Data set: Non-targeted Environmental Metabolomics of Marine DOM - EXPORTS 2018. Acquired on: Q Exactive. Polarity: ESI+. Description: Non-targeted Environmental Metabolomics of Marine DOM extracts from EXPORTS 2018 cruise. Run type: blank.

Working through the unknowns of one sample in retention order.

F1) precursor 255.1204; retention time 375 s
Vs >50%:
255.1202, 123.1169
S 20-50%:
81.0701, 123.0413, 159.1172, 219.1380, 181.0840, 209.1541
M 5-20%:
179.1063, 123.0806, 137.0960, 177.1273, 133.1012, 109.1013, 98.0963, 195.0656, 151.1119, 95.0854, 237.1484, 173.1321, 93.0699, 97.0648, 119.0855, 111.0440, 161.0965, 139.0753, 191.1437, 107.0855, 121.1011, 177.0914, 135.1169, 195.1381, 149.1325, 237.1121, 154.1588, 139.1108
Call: Ion formula probably C11H20NaO5+. Another ion of the same compound would help confirm this.
Fragment ions: 255.1202 C11H20NaO5+ (precursor) | 181.0840 C8H14NaO3+ (loss of C3H6O2) | 179.1063 C11H15O2+ (loss of H5NaO3) | 177.0914 C11H13O2+ (loss of H7NaO3) | 161.0965 C11H13O+ (loss of H7NaO4) | 151.1119 C10H15O+ | 139.1108 C9H15O+ | 139.0753 C8H11O2+ | 137.0960 C9H13O+ | 135.1169 C10H15+ | 133.1012 C10H13+ | 123.1169 C9H15+ | 123.0413 C5H8NaO2+ | 121.1011 C9H13+ | 119.0855 C9H11+ | 111.0440 C6H7O2+ | 109.1013 C8H13+ | 107.0855 C8H11+ | 97.0648 C6H9O+ | 95.0854 C7H11+ | 93.0699 C7H9+ | 81.0701 C6H9+

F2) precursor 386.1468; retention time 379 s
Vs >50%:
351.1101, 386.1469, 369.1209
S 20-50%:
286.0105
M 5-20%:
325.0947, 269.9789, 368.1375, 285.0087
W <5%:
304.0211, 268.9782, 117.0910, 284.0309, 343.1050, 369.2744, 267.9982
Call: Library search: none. Formula: undetermined. Losses from the precursor: NH3 to 369.1209, H2O + NH3 to 351.1101.

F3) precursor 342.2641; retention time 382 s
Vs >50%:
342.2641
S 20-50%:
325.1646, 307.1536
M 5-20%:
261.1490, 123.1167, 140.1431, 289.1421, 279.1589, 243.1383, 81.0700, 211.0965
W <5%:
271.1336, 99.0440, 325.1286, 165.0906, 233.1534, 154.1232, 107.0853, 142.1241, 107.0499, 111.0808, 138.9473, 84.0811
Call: Ion formula probably C19H36NO4+.

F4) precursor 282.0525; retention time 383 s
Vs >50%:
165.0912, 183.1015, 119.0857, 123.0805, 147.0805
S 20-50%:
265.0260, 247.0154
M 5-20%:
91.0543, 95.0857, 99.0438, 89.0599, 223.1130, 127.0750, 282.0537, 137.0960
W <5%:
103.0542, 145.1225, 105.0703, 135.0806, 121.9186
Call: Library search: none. Formula: undetermined. Losses from the precursor: NH3 to 265.0260, H2O + NH3 to 247.0154. By mass alone: 165.0912 C10H13O2+, 127.0750 C7H11O2+, 119.0857 C9H11+, 99.0438 C5H7O2+, 95.0857 C7H11+, 91.0543 C7H7+, 89.0599 C4H9O2+.

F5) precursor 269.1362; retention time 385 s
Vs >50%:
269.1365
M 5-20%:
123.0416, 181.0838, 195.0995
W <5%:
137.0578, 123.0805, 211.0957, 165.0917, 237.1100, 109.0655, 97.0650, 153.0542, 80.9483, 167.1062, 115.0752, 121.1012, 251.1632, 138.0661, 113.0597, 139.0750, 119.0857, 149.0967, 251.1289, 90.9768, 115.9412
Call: Ion C12H22NaO5+, likely [M+Na]+ of C12H22O5; structure open.
Fragment ions: 269.1365 C12H22NaO5+ (precursor) | 237.1100 C11H18NaO4+ (loss of CH4O) | 195.0995 C9H16NaO3+ (loss of C3H6O2) | 181.0838 C8H14NaO3+ (loss of C4H8O2) | 167.1062 C10H15O2+ | 165.0917 C10H13O2+ | 149.0967 C10H13O+ | 139.0750 C8H11O2+ | 137.0578 C6H10NaO2+ | 123.0416 C5H8NaO2+ | 121.1012 C9H13+ | 119.0857 C9H11+ | 115.0752 C6H11O2+ | 113.0597 C6H9O2+ | 109.0655 C7H9O+ | 97.0650 C6H9O+

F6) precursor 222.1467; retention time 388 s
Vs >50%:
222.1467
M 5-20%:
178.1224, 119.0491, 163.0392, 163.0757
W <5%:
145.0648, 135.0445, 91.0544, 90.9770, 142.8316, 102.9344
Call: Ion formula probably C11H21NNaO2+.

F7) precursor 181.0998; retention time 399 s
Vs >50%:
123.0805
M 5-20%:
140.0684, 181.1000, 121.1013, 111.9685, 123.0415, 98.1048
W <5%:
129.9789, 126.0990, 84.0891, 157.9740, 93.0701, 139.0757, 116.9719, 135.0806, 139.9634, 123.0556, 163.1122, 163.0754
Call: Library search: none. Formula: undetermined.

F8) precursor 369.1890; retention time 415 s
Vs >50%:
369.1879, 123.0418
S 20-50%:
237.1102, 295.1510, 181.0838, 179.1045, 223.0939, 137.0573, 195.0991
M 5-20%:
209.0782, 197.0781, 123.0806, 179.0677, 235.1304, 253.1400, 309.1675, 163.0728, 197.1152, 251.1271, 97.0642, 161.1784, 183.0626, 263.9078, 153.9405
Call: Ion C17H30NaO7+, likely [M+Na]+ of C17H30O7; structure open.
Fragment ions: 369.1879 C17H30NaO7+ (precursor) | 309.1675 C15H26NaO5+ (loss of C2H4O2) | 295.1510 C14H24NaO5+ (loss of C3H6O2) | 251.1271 C14H19O4+ | 237.1102 C11H18NaO4+ | 235.1304 C12H20NaO3+ | 223.0939 C10H16NaO4+ | 209.0782 C9H14NaO4+ | 197.1152 C9H18NaO3+ | 197.0781 C8H14NaO4+ | 195.0991 C9H16NaO3+ | 183.0626 C7H12NaO4+ | 181.0838 C8H14NaO3+ | 179.1045 C9H16NaO2+ | 179.0677 C8H12NaO3+ | 163.0728 C8H12NaO2+ | 137.0573 C6H10NaO2+ | 123.0418 C5H8NaO2+ | 97.0642 C6H9O+
